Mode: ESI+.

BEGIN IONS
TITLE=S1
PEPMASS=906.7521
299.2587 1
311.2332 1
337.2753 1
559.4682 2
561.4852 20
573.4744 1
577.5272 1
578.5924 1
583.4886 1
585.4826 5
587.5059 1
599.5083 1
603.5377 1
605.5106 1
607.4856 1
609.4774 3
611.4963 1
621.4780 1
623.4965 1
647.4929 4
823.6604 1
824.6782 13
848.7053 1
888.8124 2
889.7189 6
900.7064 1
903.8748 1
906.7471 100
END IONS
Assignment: No confident formula. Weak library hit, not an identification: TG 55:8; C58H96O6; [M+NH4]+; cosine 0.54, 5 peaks. It comes off at 9.9 min.

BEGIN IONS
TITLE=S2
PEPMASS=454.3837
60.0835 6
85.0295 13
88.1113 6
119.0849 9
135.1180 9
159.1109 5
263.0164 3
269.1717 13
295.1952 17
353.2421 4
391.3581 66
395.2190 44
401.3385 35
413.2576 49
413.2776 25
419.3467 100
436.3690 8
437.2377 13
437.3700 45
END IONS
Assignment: Neutral losses: H2O + NH3 to 419.3467. Low-mass fragments fit 135.1180 C10H15+, 119.0849 C9H11+, 88.1113 C5H14N+. No confident formula. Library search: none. It comes off at 2.3 min.

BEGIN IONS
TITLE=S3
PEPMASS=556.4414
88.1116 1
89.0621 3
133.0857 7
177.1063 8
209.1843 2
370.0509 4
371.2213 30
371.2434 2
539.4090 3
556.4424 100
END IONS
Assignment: Tentative composition C28H62NO9+. This spectrum alone may not be enough to confirm it. It comes off at 5.5 min.

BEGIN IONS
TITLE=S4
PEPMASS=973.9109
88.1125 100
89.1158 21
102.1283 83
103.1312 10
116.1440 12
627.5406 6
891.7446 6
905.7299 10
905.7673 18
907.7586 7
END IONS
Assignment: Low-mass fragments fit 116.1440 C7H18N+, 102.1283 C6H16N+, 88.1125 C5H14N+. No confident formula. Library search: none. It comes off at 10.4 min.

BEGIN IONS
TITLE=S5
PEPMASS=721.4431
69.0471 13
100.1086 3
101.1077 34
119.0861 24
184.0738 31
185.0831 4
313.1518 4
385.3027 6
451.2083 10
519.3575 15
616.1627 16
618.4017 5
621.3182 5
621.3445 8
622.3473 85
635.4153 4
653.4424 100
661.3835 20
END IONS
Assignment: Low-mass fragments fit 119.0861 C9H11+, 101.1077 C5H13N2+. No confident formula. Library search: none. It comes off at 5.3 min.

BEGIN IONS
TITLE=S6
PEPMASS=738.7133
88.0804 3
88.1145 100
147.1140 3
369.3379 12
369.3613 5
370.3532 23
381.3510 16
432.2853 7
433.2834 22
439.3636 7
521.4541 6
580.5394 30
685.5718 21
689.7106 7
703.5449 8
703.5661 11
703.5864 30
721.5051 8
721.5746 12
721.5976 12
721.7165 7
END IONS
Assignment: Tentative composition C50H92NO2+. This scan alone may not settle the call. It comes off at 10.9 min.

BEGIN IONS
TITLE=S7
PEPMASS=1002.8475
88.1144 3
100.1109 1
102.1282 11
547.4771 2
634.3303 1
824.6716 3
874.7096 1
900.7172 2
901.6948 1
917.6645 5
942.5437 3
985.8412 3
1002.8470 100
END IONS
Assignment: Tentative composition C65H112NO6+. Confidence 0.73. It comes off at 9.9 min.

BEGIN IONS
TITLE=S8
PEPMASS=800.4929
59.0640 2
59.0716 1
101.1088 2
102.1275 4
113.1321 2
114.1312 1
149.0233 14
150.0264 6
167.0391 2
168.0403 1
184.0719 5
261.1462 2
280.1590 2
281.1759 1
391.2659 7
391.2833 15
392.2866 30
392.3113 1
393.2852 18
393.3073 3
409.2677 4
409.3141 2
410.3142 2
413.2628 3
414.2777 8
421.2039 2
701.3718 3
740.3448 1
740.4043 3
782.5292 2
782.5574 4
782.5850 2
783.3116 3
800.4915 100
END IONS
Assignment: Low-mass fragments fit 113.1321 C8H17+, 102.1275 C6H16N+. No confident formula. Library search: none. It comes off at 4.1 min.

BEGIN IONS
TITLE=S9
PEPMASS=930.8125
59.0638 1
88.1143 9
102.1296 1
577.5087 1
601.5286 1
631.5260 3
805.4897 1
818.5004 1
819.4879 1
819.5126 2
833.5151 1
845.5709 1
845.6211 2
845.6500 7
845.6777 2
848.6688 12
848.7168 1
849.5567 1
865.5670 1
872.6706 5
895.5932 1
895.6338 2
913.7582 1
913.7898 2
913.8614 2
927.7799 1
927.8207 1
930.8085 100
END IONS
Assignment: Neutral losses: NH3 to 913.7898. Tentative composition C58H108NO7+. Another ion of the same compound would help confirm this. It comes off at 9.7 min.

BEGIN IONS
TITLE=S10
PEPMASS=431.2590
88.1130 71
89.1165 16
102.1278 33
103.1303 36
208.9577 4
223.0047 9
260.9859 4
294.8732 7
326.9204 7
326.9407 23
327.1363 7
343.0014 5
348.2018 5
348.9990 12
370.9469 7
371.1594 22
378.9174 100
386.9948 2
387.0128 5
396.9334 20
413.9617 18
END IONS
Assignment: Low-mass fragments fit 102.1278 C6H16N+, 88.1130 C5H14N+. No confident formula. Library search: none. It comes off at 12.6 min.

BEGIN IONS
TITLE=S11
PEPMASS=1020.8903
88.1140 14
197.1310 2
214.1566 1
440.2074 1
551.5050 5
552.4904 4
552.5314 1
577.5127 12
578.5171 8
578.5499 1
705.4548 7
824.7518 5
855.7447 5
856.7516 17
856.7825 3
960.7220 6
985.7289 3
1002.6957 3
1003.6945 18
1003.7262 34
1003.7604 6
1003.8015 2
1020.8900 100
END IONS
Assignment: Tentative composition C66H118NO6+. This scan alone may not settle the call. It comes off at 10.5 min.

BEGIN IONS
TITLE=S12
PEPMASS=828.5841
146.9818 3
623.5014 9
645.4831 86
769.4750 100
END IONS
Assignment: Tentative composition C44H88KNO8P+. Another ion of the same compound would help confirm this. It comes off at 6.0 min.

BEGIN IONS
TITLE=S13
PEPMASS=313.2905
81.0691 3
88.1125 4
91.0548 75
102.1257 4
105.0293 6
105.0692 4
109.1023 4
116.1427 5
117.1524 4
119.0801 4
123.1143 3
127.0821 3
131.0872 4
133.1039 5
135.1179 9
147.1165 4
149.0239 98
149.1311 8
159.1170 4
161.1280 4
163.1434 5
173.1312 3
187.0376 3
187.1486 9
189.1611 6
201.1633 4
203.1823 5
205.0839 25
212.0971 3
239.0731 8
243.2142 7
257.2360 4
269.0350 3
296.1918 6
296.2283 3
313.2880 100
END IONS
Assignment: Low-mass fragments fit 135.1179 C10H15+, 91.0548 C7H7+. No confident formula. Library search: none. It comes off at 10.9 min.

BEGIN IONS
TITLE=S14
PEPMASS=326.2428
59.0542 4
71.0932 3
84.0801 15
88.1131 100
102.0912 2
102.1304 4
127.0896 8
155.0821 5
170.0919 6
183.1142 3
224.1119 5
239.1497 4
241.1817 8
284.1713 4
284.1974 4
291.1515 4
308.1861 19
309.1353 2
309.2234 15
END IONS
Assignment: Low-mass fragments fit 170.0919 C7H12N3O2+, 88.1131 C5H14N+, 84.0801 C5H10N+. Tentative formulas, best first: C17H32N3O3+ 0.15. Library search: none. It comes off at 9.7 min.

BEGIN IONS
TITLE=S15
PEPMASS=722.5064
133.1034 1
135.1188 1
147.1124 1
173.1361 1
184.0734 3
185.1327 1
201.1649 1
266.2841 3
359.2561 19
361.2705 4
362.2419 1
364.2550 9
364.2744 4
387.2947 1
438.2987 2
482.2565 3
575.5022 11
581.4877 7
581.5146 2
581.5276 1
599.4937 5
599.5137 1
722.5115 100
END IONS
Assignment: Neutral losses: C2H8NO4P to 581.4877. Tentative composition C41H73NO7P+. This scan alone may not settle the call. Confidence 0.64. It comes off at 6.3 min.

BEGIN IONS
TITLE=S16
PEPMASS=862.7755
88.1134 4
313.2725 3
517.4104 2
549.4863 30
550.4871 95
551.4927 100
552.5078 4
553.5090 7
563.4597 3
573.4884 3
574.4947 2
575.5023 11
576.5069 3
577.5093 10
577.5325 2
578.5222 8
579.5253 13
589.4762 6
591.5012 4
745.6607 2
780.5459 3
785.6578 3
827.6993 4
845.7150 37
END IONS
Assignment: Tentative composition C54H102NO6+. The selected precursor is its M+2 isotope peak. Confidence 0.59. It comes off at 9.7 min.

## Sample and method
Organism: Homo sapiens
Sample metadata: clinical group: scleroderma, high risk, borderline pulmonary pressures; method: reversed-phase LC-MS, positive mode, QTOF; material: plasma; treatment: peak exercise
Study: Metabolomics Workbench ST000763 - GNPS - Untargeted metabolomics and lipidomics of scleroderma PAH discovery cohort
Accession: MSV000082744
